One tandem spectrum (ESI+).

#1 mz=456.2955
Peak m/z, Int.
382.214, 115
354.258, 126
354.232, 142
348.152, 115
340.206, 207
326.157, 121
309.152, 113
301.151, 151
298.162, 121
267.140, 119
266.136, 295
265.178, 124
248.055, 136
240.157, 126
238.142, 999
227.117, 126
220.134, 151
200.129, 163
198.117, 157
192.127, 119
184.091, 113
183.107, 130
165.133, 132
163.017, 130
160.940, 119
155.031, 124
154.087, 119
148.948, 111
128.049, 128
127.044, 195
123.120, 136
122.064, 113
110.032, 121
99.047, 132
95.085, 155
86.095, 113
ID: Ion formula probably C24H42NO7+. The call may need more than this one scan. Eluted at 7.4 min.

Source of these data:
Organism or sample type: Mus musculus
MS platform: maXis
Method: extraction ethanol-water (9:1); C18 positive ESI
Extract: ethanol-water (9:1)
Sex: female
Genotype: specific pathogen free
Health: healthy
Dataset: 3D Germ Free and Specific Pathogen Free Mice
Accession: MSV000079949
